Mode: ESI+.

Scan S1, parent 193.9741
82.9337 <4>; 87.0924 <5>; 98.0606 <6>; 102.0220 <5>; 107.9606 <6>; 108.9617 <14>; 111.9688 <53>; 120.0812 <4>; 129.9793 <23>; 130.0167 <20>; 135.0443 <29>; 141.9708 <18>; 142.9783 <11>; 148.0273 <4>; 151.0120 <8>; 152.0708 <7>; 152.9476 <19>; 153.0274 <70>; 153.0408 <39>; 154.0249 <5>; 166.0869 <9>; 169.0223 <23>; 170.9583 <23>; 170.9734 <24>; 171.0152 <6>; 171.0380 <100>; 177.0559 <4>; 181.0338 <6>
No confident formula. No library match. It comes off at 5.3 min.

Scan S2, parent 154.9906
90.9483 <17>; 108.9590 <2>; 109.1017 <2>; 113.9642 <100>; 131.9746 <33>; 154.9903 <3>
Reads as inorganic or metal-containing ion. Estimated probability 0.80. It comes off at 5.3 min.

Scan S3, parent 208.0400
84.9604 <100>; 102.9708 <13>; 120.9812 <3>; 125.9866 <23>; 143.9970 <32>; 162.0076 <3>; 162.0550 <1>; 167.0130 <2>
Reads as calcium adduct ion (CaC7H10N3O2+). Estimated probability 0.80. It comes off at 5.6 min.

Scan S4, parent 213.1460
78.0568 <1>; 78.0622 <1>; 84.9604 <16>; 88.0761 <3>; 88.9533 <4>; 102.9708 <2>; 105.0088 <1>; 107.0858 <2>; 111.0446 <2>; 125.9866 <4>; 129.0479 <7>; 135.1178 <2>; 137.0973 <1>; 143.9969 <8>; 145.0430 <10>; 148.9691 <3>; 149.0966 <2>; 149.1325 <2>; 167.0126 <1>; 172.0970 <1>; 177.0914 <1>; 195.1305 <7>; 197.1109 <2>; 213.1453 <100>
No confident formula. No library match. It comes off at 5.6 min.

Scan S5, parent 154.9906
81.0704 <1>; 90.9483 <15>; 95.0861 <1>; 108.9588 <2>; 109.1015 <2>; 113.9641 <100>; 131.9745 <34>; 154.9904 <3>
Reads as inorganic or metal-containing ion. Estimated probability 0.80. It comes off at 5.7 min.

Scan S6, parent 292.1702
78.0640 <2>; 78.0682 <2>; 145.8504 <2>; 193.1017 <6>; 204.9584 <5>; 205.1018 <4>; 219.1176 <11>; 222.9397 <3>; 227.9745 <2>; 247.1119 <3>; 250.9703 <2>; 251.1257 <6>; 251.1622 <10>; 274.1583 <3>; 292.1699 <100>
The ion is C20H22NO+. It comes off at 5.8 min.

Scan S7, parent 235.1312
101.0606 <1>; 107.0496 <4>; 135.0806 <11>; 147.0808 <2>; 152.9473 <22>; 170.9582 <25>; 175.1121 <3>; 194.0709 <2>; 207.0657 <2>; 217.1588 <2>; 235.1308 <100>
The ion is C12H20NaO3+. Another ion of the same compound would help confirm this. It comes off at 5.8 min.

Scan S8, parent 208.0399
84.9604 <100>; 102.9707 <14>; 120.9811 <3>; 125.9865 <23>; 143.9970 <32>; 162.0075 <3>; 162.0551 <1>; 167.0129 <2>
Reads as calcium adduct ion (CaC7H10N3O2+). Estimated probability 0.80. It comes off at 5.9 min.

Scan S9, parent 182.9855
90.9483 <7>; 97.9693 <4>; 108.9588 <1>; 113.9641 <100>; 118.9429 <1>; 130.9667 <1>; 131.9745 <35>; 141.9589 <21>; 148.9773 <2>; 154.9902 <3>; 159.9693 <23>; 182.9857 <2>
Reads as inorganic or metal-containing ion. Estimated probability 0.80. It comes off at 5.9 min.

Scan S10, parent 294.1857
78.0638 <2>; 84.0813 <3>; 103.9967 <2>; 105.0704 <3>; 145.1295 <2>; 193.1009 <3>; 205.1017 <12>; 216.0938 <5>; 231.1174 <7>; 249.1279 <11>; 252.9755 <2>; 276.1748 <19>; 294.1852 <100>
[M+H]+ of C20H23NO; best candidate, uncertain: E-10-Hydroxyamitriptyline, CN(C)CCC=C1c2ccccc2CC(O)c2ccccc21. Likely class: Dibenzocycloheptenes. Estimated probability 0.55. It comes off at 6.0 min.
Fragment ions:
m/z 84.0813 C5H10N+
m/z 105.0704 C8H9+
m/z 193.1009 C15H13+
m/z 205.1017 C16H13+ (C4H11NO lost)
m/z 216.0938 C17H12+•
m/z 231.1174 C18H15+ (C2H9NO lost)
m/z 249.1279 C18H17O+ (C2H7N lost)
m/z 276.1748 C20H22N+ (H2O lost)
m/z 294.1852 C20H24NO+ (precursor)
Chance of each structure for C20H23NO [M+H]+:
E-10-Hydroxyamitriptyline, CN(C)CCC=C1c2ccccc2CC(O)c2ccccc21, p=55%
CN(C)CCCC1(O)C=c2ccccc2=Cc2ccccc21, p=10%
something else, p=35%

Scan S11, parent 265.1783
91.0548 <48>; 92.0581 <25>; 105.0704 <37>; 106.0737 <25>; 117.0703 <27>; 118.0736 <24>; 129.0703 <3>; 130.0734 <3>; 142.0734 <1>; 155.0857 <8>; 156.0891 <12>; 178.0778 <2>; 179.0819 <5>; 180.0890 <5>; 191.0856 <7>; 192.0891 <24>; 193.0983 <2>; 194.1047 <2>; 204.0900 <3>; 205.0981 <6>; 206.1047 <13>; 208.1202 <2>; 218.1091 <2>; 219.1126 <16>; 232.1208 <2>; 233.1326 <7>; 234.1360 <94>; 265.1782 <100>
The ion is C19H22N+. The selected precursor is its M+1 isotope peak. It comes off at 6.2 min.

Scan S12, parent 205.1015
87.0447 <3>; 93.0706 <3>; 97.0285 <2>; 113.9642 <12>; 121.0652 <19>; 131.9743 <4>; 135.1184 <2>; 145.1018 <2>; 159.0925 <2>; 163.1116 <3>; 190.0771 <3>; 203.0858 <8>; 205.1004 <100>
The ion is C16H13+. May be an in-source fragment. It comes off at 6.2 min.

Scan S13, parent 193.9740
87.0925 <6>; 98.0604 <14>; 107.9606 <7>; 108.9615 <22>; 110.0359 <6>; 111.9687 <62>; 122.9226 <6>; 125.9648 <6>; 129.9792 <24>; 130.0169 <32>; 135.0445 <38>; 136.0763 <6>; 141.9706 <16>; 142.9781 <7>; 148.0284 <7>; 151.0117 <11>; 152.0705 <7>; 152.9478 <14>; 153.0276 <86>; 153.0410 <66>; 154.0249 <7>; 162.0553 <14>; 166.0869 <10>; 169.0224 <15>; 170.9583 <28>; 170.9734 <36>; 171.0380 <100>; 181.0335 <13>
No confident formula. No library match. It comes off at 6.2 min.

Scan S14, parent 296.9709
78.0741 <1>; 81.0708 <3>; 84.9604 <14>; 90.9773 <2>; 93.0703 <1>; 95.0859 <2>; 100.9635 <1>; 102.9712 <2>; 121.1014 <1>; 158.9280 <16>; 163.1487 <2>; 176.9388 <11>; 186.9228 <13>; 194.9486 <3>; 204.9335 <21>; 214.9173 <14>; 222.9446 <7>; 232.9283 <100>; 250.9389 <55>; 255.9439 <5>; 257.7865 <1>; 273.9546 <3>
Reads as inorganic or metal-containing ion. Estimated probability 0.80. It comes off at 6.3 min.

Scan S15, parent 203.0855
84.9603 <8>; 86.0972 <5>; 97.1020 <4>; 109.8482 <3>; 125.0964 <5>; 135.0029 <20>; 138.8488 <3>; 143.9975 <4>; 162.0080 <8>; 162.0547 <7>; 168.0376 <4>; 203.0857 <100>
By mass alone: 125.0964 C8H13O+, 97.1020 C7H13+. No confident formula. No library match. It comes off at 6.3 min.

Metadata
Organism or sample type: Mus musculus
MS platform: Q Exactive
Study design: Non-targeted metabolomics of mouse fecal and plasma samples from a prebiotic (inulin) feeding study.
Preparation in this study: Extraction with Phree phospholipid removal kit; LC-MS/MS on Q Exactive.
Treatment: inulin prebiotic
Material: plasma
Extract: Phree phospholipid removal kit
Project: Plasma and Fecal Samples
